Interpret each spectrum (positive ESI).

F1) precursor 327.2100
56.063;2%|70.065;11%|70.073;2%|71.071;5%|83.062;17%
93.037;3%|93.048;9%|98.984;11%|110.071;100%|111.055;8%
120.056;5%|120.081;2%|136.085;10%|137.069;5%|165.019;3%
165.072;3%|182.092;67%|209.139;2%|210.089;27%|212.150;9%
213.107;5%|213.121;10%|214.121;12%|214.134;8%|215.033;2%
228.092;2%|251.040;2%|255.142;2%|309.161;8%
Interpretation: C16H28N3O4+; most likely C16H27N3O4 as [M+H]+. No structure assigned. Likely class: Polypeptides. What was isolated is the M+1 isotope of that ion. Estimated probability 0.88. RT 2.0 min.

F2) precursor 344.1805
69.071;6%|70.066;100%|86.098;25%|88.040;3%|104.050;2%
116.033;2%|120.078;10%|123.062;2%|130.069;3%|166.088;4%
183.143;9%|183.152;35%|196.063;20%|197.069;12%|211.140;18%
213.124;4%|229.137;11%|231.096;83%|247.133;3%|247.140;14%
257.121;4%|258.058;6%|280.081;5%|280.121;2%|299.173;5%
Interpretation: Ion formula C15H26N3O6+; adduct and structure open. A better scan would help confirm this. RT 2.0 min.

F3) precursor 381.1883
60.047;5%|81.036;4%|84.047;5%|86.096;7% C5H12N+|97.030;5%
110.072;12%|111.074;7%|120.082;7% C8H10N+|121.087;7%|136.037;4%
136.078;6%|138.057;8%|144.100;7%|155.117;11%|156.077;16%
157.078;8% C10H9N2+|167.087;7% C13H11+|169.093;6%|186.075;5%|198.066;5%
201.122;16%|204.083;6%|210.110;11%|213.119;10%|219.131;13%
251.142;6%|263.143;6%|279.118;4% C10H19N2O7+ (C5H10O2 lost)|279.133;6% C14H19N2O4+ (CH10O5 lost)|281.157;11%
297.146;100% C14H21N2O5+ (CH8O4 lost)|309.148;11%|327.155;19% C15H23N2O6+ (3 H2O lost)|345.165;22% C15H25N2O7+ (2 H2O lost)|363.162;4%
363.197;9%
Interpretation: C15H29N2O9+; most likely C15H28N2O9 as [M+H]+. No structure assigned. A better scan would help confirm this. Estimated probability 0.74. RT 2.0 min.

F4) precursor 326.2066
69.073;3%|70.067;68%|71.061;1%|72.938;2%|84.078;1%
86.098;10%|98.063;6%|116.072;16% C5H10NO2+|120.082;2%|126.055;5% C6H8NO2+
146.057;1%|155.159;1%|156.077;3%|178.082;3%|183.150;14% C10H19N2O+ (C6H9NO3 lost)
211.146;15% C11H19N2O2+ (C5H9NO2 lost)|213.124;100% C10H17N2O3+ (C6H11NO lost)|326.209;11% C16H28N3O4+ precursor
Interpretation: Tentatively Ile-Pro-Pro, CCC(C)C(N)C(=O)N1CCCC1C(=O)N1CCCC1C(=O)O or a related isomer (C16H27N3O4, [M+H]+). Likely class: Polypeptides. Estimated probability 0.56. RT 2.0 min.
Possible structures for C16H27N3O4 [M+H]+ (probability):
- Ile-Pro-Pro, CCC(C)C(N)C(=O)N1CCCC1C(=O)N1CCCC1C(=O)O 56%
- Leu-Pro-Pro, CC(C)CC(N)C(=O)N1CCCC1C(=O)N1CCCC1C(=O)O 13%
- something else 31%

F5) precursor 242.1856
55.059;1%|56.053;4%|57.060;2%|57.075;2%|67.056;7%
68.053;1%|69.060;2%|69.072;10%|70.068;2%|73.042;3%
82.068;1%|84.045;1%|84.082;36%|85.042;35%|86.098;25%
94.067;1%|95.051;2%|96.082;11% C6H10N+ (C6H14N2O2 lost)|112.076;17% C6H10NO+ (C6H14N2O lost)|113.034;11% C4H5N2O2+ (C8H19N lost)
113.106;13%|114.042;2%|114.093;2%|124.076;4%|124.115;1%
129.105;5%|141.103;41% C7H13N2O+ (C5H11NO lost)|152.143;29% C10H18N+ (C2H6N2O2 lost)|168.088;1%|169.097;4% C8H13N2O2+ (C4H11N lost)
169.166;2%|170.105;5%|180.140;6% C11H18NO+ (CH6N2O lost)|197.165;43% C11H21N2O+ (CH3NO lost)|225.160;100% C12H21N2O2+ (NH3 lost)
242.186;29% C12H24N3O2+ precursor
Interpretation: C12H24N3O2+; most likely C12H23N3O2 as [M+H]+. No structure assigned. Estimated probability 0.72. RT 2.1 min.
Possible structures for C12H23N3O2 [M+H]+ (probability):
- 3-(4-aminobutyl)-6-(2-methylpropyl)piperazine-2,5-dione, CC(C)CC1NC(=O)C(CCCCN)NC1=O 40%
- 3-(4-aminobutyl)-6-[(2S)-butan-2-yl]piperazine-2,5-dione, CCC(C)C1NC(=O)C(CCCCN)NC1=O (in silico) 10%
- something else 50%

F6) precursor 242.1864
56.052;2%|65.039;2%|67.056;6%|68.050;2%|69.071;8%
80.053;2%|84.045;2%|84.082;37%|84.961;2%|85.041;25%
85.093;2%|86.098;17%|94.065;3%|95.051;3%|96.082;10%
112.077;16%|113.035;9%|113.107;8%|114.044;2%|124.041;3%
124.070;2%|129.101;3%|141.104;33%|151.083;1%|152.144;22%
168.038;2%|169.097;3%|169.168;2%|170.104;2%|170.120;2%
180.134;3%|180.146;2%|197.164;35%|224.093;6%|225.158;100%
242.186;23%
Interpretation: Ion formula C12H24N3O2+; adduct and structure open. A better scan would help confirm this. RT 2.1 min.

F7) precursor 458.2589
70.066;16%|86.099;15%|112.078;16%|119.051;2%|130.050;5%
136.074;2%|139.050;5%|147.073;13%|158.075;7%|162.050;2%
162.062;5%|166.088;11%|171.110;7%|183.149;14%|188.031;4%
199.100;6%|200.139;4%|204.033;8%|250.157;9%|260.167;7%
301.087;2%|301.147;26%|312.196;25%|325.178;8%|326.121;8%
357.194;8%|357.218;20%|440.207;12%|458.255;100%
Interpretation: Low-mass fragments fit 139.050 C6H7N2O2+, 70.066 C4H8N+. RT 2.1 min.

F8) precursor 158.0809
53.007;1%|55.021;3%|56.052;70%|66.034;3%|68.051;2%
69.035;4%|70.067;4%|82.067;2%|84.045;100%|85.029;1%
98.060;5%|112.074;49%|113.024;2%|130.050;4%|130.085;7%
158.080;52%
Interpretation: Ion formula C7H12NO3+; adduct and structure open. A better scan would help confirm this. RT 2.1 min.

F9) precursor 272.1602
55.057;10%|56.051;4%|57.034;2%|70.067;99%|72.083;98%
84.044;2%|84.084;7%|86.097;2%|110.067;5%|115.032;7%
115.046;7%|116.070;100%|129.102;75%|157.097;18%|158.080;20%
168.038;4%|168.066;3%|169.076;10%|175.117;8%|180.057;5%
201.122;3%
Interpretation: Ion formula probably C12H22N3O4+. A better scan would help confirm this. RT 2.1 min.

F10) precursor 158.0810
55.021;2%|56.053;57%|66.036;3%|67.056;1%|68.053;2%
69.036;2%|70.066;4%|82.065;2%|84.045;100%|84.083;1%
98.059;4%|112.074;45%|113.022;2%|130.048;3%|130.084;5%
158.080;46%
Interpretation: Ion formula C7H12NO3+; adduct and structure open. A better scan would help confirm this. RT 2.1 min.

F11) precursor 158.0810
55.020;1%|56.052;49%|67.053;2%|68.051;2%|69.034;1%
70.066;5% C4H8N+ pyrrolinium (proline/pyrrolidine immonium)|82.069;2%|83.039;1%|84.045;100% C4H6NO+ (C3H6O2 lost)|84.081;1%
98.058;4%|112.074;39%|130.047;2%|130.087;4% C6H12NO2+ (CO lost)|143.073;2%
158.081;41% C7H12NO3+ precursor
Interpretation: Likely N-acetylproline, CC(=O)N1CCCC1C(=O)O (C7H11NO3, [M+H]+). Likely class: Carboxylic acids and derivatives. A better scan would help confirm this. Estimated probability 0.76. RT 2.1 min.
Possible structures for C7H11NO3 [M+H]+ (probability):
- N-acetylproline, CC(=O)N1CCCC1C(=O)O 76%
- something else 24%

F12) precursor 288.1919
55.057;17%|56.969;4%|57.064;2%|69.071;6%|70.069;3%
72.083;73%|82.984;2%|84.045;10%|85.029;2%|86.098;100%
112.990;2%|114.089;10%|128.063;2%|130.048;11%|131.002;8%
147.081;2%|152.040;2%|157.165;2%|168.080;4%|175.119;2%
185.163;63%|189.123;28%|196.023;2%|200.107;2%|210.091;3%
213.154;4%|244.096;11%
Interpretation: Ion formula probably C13H26N3O4+. The call may need more than this one scan. RT 2.1 min.

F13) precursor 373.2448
69.073;9%|70.067;1%|84.046;29%|86.098;91%|101.072;5% C4H9N2O+
102.058;1%|130.050;100% C5H8NO3+|147.077;77% C5H11N2O3+|199.181;54% C11H23N2O+ (C6H10N2O4 lost)|215.141;2%
227.176;15% C12H23N2O2+ (C5H10N2O3 lost)|242.150;1%|243.135;4%|260.161;33% C11H22N3O4+ (C6H11NO lost)|268.994;2%
373.242;8% C17H33N4O5+ precursor
Interpretation: Tentatively Ile-Ile-Gln, CCC(C)C(N)C(=O)NC(C(=O)NC(CCC(N)=O)C(=O)O)C(C)CC or a related isomer (C17H32N4O5, [M+H]+). Likely class: Polypeptides. Estimated probability 0.52. RT 2.1 min.
Possible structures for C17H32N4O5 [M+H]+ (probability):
- Leu-Leu-Gln, CC(C)CC(N)C(=O)NC(CC(C)C)C(=O)NC(CCC(N)=O)C(=O)O 12%
- Ile-Ile-Gln, CCC(C)C(N)C(=O)NC(C(=O)NC(CCC(N)=O)C(=O)O)C(C)CC 9%
- Leu-Ile-Gln, CCC(C)C(NC(=O)C(N)CC(C)C)C(=O)NC(CCC(N)=O)C(=O)O 8%
- Ile-Leu-Gln, CCC(C)C(N)C(=O)NC(CC(C)C)C(=O)NC(CCC(N)=O)C(=O)O 7%
- something else 64%

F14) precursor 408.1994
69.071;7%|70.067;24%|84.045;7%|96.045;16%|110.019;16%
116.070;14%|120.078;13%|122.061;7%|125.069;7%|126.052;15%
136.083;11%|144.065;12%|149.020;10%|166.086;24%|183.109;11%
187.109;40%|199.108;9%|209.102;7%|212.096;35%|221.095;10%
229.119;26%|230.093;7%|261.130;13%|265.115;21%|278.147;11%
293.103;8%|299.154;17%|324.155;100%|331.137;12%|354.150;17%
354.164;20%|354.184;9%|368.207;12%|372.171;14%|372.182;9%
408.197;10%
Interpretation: Low-mass fragments fit 116.070 C5H10NO2+, 84.045 C4H6NO+, 69.071 C5H9+. RT 2.1 min.

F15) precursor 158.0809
55.021;1%|55.052;1%|56.053;38%|69.036;2%|70.066;8% C4H8N+ pyrrolinium (proline/pyrrolidine immonium)
84.045;100% C4H6NO+ (C3H6O2 lost)|98.059;2%|102.051;2%|112.019;6%|112.075;35%
113.027;4%|130.054;3%|130.086;5% C6H12NO2+ (CO lost)|143.068;3%|158.081;34% C7H12NO3+ precursor
Interpretation: Likely N-acetylproline, CC(=O)N1CCCC1C(=O)O (C7H11NO3, [M+H]+). A better scan would help confirm this. Estimated probability 0.74. RT 2.1 min.
Possible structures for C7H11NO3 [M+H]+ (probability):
- N-acetylproline, CC(=O)N1CCCC1C(=O)O 74%
- something else 26%

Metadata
Source given for the study: vinegar
Instrument: Agilent 5977B,  TripleTOF5600
Material: commercial vinegar
Data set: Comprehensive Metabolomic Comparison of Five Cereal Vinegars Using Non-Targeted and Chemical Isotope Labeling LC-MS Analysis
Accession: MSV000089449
